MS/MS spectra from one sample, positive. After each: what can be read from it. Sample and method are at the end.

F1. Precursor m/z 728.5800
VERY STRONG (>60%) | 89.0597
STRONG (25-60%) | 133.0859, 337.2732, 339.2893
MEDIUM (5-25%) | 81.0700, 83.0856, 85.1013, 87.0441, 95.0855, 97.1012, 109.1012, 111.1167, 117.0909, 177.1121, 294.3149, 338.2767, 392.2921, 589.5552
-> Fragments with one fitting formula: 111.1167 C8H15+, 109.1012 C8H13+, 97.1012 C7H13+, 95.0855 C7H11+, 89.0597 C4H9O2+, 87.0441 C4H7O2+, 85.1013 C6H13+, 83.0856 C6H11+, 81.0700 C6H9+. No confident formula. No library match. Elutes at 509 s.

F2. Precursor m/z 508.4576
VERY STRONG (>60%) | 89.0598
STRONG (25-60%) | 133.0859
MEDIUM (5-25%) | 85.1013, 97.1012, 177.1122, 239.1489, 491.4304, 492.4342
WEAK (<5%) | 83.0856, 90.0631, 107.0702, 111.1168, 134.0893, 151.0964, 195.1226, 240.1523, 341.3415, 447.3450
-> [M+NH4]+ of C28H58O6; a weak lead is 2-[2-[2-[2-(2-octadecoxyethoxy)ethoxy]ethoxy]ethoxy]ethanol, CCCCCCCCCCCCCCCCCCOCCOCCOCCOCCOCCO or something close to it. Class: Organooxygen compounds. Elutes at 516 s.
Chance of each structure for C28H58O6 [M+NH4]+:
- 2-[2-[2-[2-(2-octadecoxyethoxy)ethoxy]ethoxy]ethoxy]ethanol, CCCCCCCCCCCCCCCCCCOCCOCCOCCOCCOCCO (59%)
- other (41%)
Peak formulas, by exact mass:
- 491.4304 C28H59O6+ loss of NH3
- 239.1489 C10H23O6+
- 151.0964 C6H15O4+
- 97.1012 C7H13+
- 85.1013 C6H13+
- 83.0856 C6H11+

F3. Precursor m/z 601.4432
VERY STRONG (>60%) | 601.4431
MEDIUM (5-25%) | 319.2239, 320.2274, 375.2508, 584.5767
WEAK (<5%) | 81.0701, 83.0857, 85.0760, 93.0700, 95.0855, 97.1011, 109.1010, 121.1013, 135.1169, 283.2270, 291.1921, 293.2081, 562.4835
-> Tentative composition C35H62NaO6+. Elutes at 523 s.
Peak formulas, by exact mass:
- 601.4431 C35H62NaO6+ precursor
- 319.2239 C18H32NaO3+
- 293.2081 C16H30NaO3+
- 291.1921 C16H28NaO3+
- 283.2270 C17H31O3+
- 135.1169 C10H15+
- 109.1010 C8H13+
- 97.1011 C7H13+
- 95.0855 C7H11+
- 93.0700 C7H9+
- 83.0857 C6H11+
- 81.0701 C6H9+

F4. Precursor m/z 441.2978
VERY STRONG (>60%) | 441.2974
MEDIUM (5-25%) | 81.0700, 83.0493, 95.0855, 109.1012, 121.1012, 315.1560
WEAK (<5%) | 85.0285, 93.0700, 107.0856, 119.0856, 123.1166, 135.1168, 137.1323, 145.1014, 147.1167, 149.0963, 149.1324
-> Likely formula C26H42O4 ([M+Na]+, ion C26H42NaO4+). This ion alone may not settle the call. Elutes at 523 s.
Peak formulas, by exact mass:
- 441.2974 C26H42NaO4+ precursor
- 315.1560 C17H24NaO4+ loss of C9H18
- 149.1324 C11H17+
- 149.0963 C10H13O+
- 147.1167 C11H15+
- 145.1014 C11H13+
- 137.1323 C10H17+
- 135.1168 C10H15+
- 119.0856 C9H11+
- 109.1012 C8H13+
- 107.0856 C8H11+
- 95.0855 C7H11+
- 93.0700 C7H9+
- 85.0285 C4H5O2+
- 83.0493 C5H7O+
- 81.0700 C6H9+

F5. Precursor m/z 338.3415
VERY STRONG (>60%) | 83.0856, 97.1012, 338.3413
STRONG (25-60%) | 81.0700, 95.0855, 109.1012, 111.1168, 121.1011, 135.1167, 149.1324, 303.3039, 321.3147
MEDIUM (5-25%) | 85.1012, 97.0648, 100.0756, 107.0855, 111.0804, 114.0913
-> Likely formula C22H43NO ([M+H]+, ion C22H44NO+). Class: Fatty Acyls. Elutes at 508 s.
Peak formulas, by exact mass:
- 338.3413 C22H44NO+ precursor
- 321.3147 C22H41O+ loss of NH3
- 303.3039 C22H39+ loss of H2O + NH3
- 149.1324 C11H17+ loss of C11H27NO
- 135.1167 C10H15+
- 114.0913 C6H12NO+
- 111.1168 C8H15+
- 111.0804 C7H11O+
- 109.1012 C8H13+
- 107.0855 C8H11+
- 100.0756 C5H10NO+
- 97.1012 C7H13+
- 97.0648 C6H9O+
- 95.0855 C7H11+
- 85.1012 C6H13+
- 83.0856 C6H11+
- 81.0700 C6H9+

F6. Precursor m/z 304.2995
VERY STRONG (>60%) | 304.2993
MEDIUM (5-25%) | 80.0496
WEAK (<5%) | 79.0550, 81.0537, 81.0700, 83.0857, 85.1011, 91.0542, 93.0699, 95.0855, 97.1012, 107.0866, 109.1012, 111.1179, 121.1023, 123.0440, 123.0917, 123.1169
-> [M]+ of C21H38N; probably Cetylpyridinium, CCCCCCCCCCCCCCCC[n+]1ccccc1 or a near isomer. This scan alone may not settle the call. Elutes at 525 s.
Chance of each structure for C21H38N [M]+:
- Cetylpyridinium, CCCCCCCCCCCCCCCC[n+]1ccccc1 (83%)
- other (17%)
Peak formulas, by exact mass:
- 304.2993 C21H38N+ precursor
- 111.1179 C8H15+ loss of C13H23N
- 109.1012 C8H13+ loss of C13H25N
- 107.0866 C8H11+ loss of C13H27N
- 97.1012 C7H13+
- 95.0855 C7H11+
- 93.0699 C7H9+
- 91.0542 C7H7+
- 85.1011 C6H13+
- 83.0857 C6H11+
- 81.0700 C6H9+
- 80.0496 C5H6N+
- 79.0550 C6H7+

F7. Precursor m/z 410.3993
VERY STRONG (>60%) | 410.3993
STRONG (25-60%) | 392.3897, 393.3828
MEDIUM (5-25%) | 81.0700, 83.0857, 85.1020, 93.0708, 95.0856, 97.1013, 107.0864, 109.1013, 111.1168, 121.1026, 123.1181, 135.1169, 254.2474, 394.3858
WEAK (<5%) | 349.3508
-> Tentative composition C26H52NO2+. Elutes at 523 s.
Peak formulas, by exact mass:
- 410.3993 C26H52NO2+ precursor
- 392.3897 C26H50NO+ loss of H2O
- 254.2474 C16H32NO+ loss of C10H20O
- 135.1169 C10H15+
- 111.1168 C8H15+
- 109.1013 C8H13+
- 107.0864 C8H11+
- 97.1013 C7H13+
- 95.0856 C7H11+
- 93.0708 C7H9+
- 85.1020 C6H13+
- 83.0857 C6H11+
- 81.0700 C6H9+

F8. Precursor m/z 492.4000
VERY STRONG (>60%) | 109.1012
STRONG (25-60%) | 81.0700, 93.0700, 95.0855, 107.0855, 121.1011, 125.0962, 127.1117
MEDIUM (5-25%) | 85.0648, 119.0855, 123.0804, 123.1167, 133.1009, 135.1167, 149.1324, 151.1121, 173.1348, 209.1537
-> Likely formula C30H50O4 ([M+NH4]+, ion C30H54NO4+). Class: Prenol lipids. Elutes at 507 s.
Chance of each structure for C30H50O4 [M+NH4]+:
- eichlerianic acid, C=C(C)C1CCC2(C)C(CCC3C(C4(C)CCC(C(C)(C)O)O4)CCC32C)C1(C)CCC(=O)O (34%)
- CC(C)=CCCC(C)=CCCC(C)=CCCC=C(C)CC=CC1(C)CCC(C(C)(C)OO)OO1 (5%)
- C=C(C)C(=O)CCC(C)(O)C1CCC2(C)C1C(O)CC1C3(C)CCC(O)C(C)(C)C3CCC12C (5%)
- other (56%)
Peak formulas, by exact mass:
- 209.1537 C13H21O2+
- 151.1121 C10H15O+
- 149.1324 C11H17+
- 135.1167 C10H15+
- 133.1009 C10H13+
- 127.1117 C8H15O+
- 125.0962 C8H13O+
- 123.0804 C8H11O+
- 119.0855 C9H11+
- 109.1012 C8H13+
- 107.0855 C8H11+
- 95.0855 C7H11+
- 93.0700 C7H9+
- 85.0648 C5H9O+
- 81.0700 C6H9+

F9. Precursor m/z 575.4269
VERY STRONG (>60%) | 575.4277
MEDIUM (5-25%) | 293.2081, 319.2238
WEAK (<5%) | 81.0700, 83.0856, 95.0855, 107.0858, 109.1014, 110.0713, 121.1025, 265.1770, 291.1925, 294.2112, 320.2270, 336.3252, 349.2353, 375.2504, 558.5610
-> Tentative composition C33H60NaO6+. Elutes at 520 s.
Peak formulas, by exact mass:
- 575.4277 C33H60NaO6+ precursor
- 375.2504 C21H36NaO4+
- 319.2238 C18H32NaO3+
- 293.2081 C16H30NaO3+
- 291.1925 C16H28NaO3+
- 265.1770 C14H26NaO3+
- 109.1014 C8H13+
- 107.0858 C8H11+
- 95.0855 C7H11+
- 83.0856 C6H11+
- 81.0700 C6H9+

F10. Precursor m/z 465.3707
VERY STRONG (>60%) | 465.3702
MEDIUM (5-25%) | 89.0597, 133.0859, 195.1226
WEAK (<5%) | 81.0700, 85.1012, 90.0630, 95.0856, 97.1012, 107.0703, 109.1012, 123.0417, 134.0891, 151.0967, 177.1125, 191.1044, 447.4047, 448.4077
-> Likely formula C30H50O2 ([M+Na]+, ion C30H50NaO2+). Class: Prenol lipids. This ion alone may not settle the call. Elutes at 519 s.
Peak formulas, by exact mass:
- 465.3702 C30H50NaO2+ precursor
- 191.1044 C10H16NaO2+
- 123.0417 C5H8NaO2+
- 109.1012 C8H13+
- 97.1012 C7H13+
- 95.0856 C7H11+
- 85.1012 C6H13+
- 81.0700 C6H9+

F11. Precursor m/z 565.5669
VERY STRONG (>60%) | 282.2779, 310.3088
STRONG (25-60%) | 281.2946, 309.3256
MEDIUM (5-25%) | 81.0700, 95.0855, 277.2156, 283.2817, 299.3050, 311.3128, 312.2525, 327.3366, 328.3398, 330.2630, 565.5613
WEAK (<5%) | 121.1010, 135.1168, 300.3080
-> [M+H]+ of C36H72N2O2; probably N-[2-(hexadecanoylamino)ethyl]octadecanamide, CCCCCCCCCCCCCCCCCC(=O)NCCNC(=O)CCCCCCCCCCCCCCC or a near isomer. Elutes at 520 s.
Chance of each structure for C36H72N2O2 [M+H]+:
- N-[2-(hexadecanoylamino)ethyl]octadecanamide, CCCCCCCCCCCCCCCCCC(=O)NCCNC(=O)CCCCCCCCCCCCCCC (72%)
- other (28%)
Peak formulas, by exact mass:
- 565.5613 C36H73N2O2+ precursor
- 327.3366 C20H43N2O+
- 310.3088 C20H40NO+
- 309.3256 C20H41N2+
- 299.3050 C18H39N2O+
- 282.2779 C18H36NO+
- 281.2946 C18H37N2+
- 277.2156 C18H29O2+
- 135.1168 C10H15+
- 95.0855 C7H11+
- 81.0700 C6H9+

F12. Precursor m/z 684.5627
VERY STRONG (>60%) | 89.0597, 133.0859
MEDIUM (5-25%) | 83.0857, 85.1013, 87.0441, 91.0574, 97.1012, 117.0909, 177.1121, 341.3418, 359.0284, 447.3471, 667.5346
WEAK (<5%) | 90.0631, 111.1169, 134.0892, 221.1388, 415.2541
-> [M+NH4]+ of C36H74O10; a weak lead is CCCCCCCCCCCCCCCCCCOCCOCCOCCOCCOCCOCCOCCOCCOCCO or something close to it. Class: Organooxygen compounds. Elutes at 512 s.
Chance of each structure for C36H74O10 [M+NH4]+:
- CCCCCCCCCCCCCCCCCCOCCOCCOCCOCCOCCOCCOCCOCCOCCO (53%)
- other (47%)
Peak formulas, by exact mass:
- 667.5346 C36H75O10+ loss of NH3
- 415.2541 C18H39O10+
- 341.3418 C22H45O2+
- 117.0909 C6H13O2+
- 111.1169 C8H15+
- 97.1012 C7H13+
- 87.0441 C4H7O2+
- 85.1013 C6H13+
- 83.0857 C6H11+

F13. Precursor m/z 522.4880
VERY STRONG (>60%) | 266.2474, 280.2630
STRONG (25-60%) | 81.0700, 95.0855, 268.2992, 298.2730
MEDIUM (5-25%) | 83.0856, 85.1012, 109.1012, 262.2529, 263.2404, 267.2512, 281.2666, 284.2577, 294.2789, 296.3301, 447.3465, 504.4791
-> The ion is C33H64NO3+. Elutes at 525 s.
Peak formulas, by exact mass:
- 504.4791 C33H62NO2+ loss of H2O
- 298.2730 C18H36NO2+
- 296.3301 C20H42N+
- 294.2789 C19H36NO+
- 284.2577 C17H34NO2+
- 280.2630 C18H34NO+
- 268.2992 C18H38N+
- 266.2474 C17H32NO+
- 262.2529 C18H32N+
- 109.1012 C8H13+
- 95.0855 C7H11+
- 85.1012 C6H13+
- 83.0856 C6H11+
- 81.0700 C6H9+

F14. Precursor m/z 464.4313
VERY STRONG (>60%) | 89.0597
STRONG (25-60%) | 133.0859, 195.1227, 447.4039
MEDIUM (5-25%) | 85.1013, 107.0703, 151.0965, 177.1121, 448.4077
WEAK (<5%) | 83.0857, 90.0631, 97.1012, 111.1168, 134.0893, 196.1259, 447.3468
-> [M+NH4]+ of C26H54O5; a weak lead is 2-[2-[2-(2-octadecoxyethoxy)ethoxy]ethoxy]ethanol, CCCCCCCCCCCCCCCCCCOCCOCCOCCOCCO or something close to it. Class: Organooxygen compounds. Elutes at 517 s.
Chance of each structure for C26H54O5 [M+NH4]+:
- 2-[2-[2-(2-octadecoxyethoxy)ethoxy]ethoxy]ethanol, CCCCCCCCCCCCCCCCCCOCCOCCOCCOCCO (69%)
- other (31%)
Peak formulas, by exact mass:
- 447.4039 C26H55O5+ loss of NH3
- 195.1227 C8H19O5+
- 151.0965 C6H15O4+
- 107.0703 C4H11O3+
- 97.1012 C7H13+
- 85.1013 C6H13+

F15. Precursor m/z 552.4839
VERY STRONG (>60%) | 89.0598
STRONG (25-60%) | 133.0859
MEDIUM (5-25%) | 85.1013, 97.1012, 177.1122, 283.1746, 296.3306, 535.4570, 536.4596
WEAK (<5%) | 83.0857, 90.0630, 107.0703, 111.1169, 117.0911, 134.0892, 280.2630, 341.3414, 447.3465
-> [M+NH4]+ of C30H62O7; probably CCCCCCCCCCCCCCCCCCOCCOCCOCCOCCOCCOCCO or a near isomer. Class: Organooxygen compounds. Elutes at 515 s.
Chance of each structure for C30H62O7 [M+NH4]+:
- CCCCCCCCCCCCCCCCCCOCCOCCOCCOCCOCCOCCO (71%)
- other (29%)
Peak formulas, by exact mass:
- 535.4570 C30H63O7+ loss of NH3
- 296.3306 C20H42N+
- 283.1746 C12H27O7+
- 97.1012 C7H13+
- 85.1013 C6H13+
- 83.0857 C6H11+

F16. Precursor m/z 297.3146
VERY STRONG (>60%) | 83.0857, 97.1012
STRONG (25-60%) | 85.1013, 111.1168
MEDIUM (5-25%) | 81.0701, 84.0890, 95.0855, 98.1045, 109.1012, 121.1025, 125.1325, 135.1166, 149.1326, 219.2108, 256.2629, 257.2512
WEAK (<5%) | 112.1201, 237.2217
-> Tentative composition C20H41O+. Elutes at 521 s.
Peak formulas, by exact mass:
- 125.1325 C9H17+ loss of C11H24O
- 111.1168 C8H15+ loss of C12H26O
- 109.1012 C8H13+ loss of C12H28O
- 97.1012 C7H13+
- 95.0855 C7H11+
- 85.1013 C6H13+
- 83.0857 C6H11+
- 81.0701 C6H9+

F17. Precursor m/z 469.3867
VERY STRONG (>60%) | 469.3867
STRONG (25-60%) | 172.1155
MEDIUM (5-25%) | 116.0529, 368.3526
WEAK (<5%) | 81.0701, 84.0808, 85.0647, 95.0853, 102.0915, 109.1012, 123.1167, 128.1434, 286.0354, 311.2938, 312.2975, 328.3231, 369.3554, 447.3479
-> The ion is C26H54NaO5+. This ion alone may not settle the call. Elutes at 519 s.

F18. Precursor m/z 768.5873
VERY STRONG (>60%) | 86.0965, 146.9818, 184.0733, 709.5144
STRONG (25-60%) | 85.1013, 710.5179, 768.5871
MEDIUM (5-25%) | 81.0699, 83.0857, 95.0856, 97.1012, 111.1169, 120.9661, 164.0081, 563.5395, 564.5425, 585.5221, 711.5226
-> Tentative composition C42H84NNaO7P+. Elutes at 524 s.
Peak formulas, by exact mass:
- 768.5871 C42H84NNaO7P+ precursor
- 709.5144 C39H75NaO7P+ loss of C3H9N
- 164.0081 C2H8NNaO4P+
- 146.9818 C2H5NaO4P+
- 111.1169 C8H15+
- 97.1012 C7H13+
- 95.0856 C7H11+
- 86.0965 C5H12N+
- 85.1013 C6H13+
- 83.0857 C6H11+
- 81.0699 C6H9+

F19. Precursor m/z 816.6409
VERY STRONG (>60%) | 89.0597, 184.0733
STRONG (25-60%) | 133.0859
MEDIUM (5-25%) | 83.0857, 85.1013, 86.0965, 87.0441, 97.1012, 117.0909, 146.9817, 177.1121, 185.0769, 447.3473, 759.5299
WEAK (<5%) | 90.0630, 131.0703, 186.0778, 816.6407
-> Fragments with one fitting formula: 97.1012 C7H13+, 89.0597 C4H9O2+, 87.0441 C4H7O2+, 86.0965 C5H12N+, 85.1013 C6H13+, 83.0857 C6H11+. No confident formula. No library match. Elutes at 506 s.

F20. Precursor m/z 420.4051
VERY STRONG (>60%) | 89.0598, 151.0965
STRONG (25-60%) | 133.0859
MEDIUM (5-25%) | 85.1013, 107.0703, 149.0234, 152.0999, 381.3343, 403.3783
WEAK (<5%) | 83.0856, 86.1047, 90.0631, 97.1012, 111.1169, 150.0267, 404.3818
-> [M+NH4]+ of C24H50O4; a weak lead is 2-[2-(2-octadecoxyethoxy)ethoxy]ethanol, CCCCCCCCCCCCCCCCCCOCCOCCOCCO or something close to it. Class: Organooxygen compounds. Elutes at 519 s.
Chance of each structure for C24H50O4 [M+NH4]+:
- 2-[2-(2-octadecoxyethoxy)ethoxy]ethanol, CCCCCCCCCCCCCCCCCCOCCOCCOCCO (65%)
- CC(C)CCCCCCCCCCCCCCCOCCOCCOCCO (in silico) (3%)
- other (32%)
Peak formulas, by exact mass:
- 403.3783 C24H51O4+ loss of NH3
- 151.0965 C6H15O4+
- 107.0703 C4H11O3+
- 85.1013 C6H13+

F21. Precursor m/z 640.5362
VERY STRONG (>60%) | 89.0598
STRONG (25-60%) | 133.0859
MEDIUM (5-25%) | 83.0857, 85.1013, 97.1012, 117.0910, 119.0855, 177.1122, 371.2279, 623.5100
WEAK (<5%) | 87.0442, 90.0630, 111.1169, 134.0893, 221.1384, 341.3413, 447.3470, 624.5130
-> [M+NH4]+ of C34H70O9; a weak lead is CCCCCCCCCCCCCCCCCCOCCOCCOCCOCCOCCOCCOCCOCCO or something close to it. Class: Organooxygen compounds. Elutes at 512 s.
Chance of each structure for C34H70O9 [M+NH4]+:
- CCCCCCCCCCCCCCCCCCOCCOCCOCCOCCOCCOCCOCCOCCO (63%)
- other (37%)
Peak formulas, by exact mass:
- 623.5100 C34H71O9+ loss of NH3
- 371.2279 C16H35O9+
- 341.3413 C22H45O2+
- 119.0855 C9H11+
- 117.0910 C6H13O2+
- 111.1169 C8H15+
- 97.1012 C7H13+
- 87.0442 C4H7O2+
- 85.1013 C6H13+
- 83.0857 C6H11+

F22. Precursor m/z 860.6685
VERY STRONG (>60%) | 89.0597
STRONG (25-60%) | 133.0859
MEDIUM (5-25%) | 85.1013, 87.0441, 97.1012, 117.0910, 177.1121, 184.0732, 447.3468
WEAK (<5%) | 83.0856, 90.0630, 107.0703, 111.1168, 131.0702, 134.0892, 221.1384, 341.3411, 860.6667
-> [M+NH4]+ of C44H90O14; a weak lead is CCCCCCCCCCCCCCCCCCOCCOCCOCCOCCOCCOCCOCCOCCOCCOCCOCCOCCOCCO or something close to it. Class: Organooxygen compounds. Elutes at 505 s.
Chance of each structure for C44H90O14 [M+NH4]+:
- CCCCCCCCCCCCCCCCCCOCCOCCOCCOCCOCCOCCOCCOCCOCCOCCOCCOCCOCCO (59%)
- other (41%)
Peak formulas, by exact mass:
- 860.6667 C44H94NO14+ precursor
- 447.3468 C28H47O4+
- 177.1121 C8H17O4+
- 133.0859 C6H13O3+
- 117.0910 C6H13O2+
- 111.1168 C8H15+
- 97.1012 C7H13+
- 89.0597 C4H9O2+
- 87.0441 C4H7O2+
- 85.1013 C6H13+
- 83.0856 C6H11+

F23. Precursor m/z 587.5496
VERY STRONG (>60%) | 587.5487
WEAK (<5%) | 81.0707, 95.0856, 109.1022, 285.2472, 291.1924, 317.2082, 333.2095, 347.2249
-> The ion is C36H72N2NaO2+. This ion alone may not settle the call. Elutes at 519 s.

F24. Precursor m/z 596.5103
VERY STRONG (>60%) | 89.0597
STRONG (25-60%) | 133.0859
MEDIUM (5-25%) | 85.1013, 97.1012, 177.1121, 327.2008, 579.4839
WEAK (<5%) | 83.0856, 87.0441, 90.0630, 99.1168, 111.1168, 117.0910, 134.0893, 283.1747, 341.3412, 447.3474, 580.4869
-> [M+NH4]+ of C32H66O8; a weak lead is CCCCCCCCCCCCCCCCCCOCCOCCOCCOCCOCCOCCOCCO or something close to it. Class: Organooxygen compounds. Elutes at 514 s.
Chance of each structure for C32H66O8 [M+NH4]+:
- CCCCCCCCCCCCCCCCCCOCCOCCOCCOCCOCCOCCOCCO (66%)
- other (34%)
Peak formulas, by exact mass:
- 579.4839 C32H67O8+ loss of NH3
- 327.2008 C14H31O8+
- 117.0910 C6H13O2+
- 111.1168 C8H15+
- 97.1012 C7H13+
- 85.1013 C6H13+
- 83.0856 C6H11+

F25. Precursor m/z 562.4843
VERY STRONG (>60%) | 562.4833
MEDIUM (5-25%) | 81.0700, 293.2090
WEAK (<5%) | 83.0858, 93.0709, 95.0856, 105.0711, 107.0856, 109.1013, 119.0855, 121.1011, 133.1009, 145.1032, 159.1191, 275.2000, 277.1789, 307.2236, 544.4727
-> Tentative composition C35H64NO4+. Elutes at 520 s.
Peak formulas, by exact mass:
- 562.4833 C35H64NO4+ precursor
- 544.4727 C35H62NO3+ loss of H2O
- 277.1789 C17H25O3+
- 275.2000 C18H27O2+
- 133.1009 C10H13+
- 119.0855 C9H11+
- 109.1013 C8H13+
- 107.0856 C8H11+
- 95.0856 C7H11+
- 93.0709 C7H9+
- 83.0858 C6H11+
- 81.0700 C6H9+

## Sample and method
Listed for the study as a whole: Homo sapiens, Propionibacterium acnes
Instrument: Q Exactive
Preparation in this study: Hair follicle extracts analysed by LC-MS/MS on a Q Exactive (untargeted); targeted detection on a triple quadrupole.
Data set: hair follicles propimycin detection
Repository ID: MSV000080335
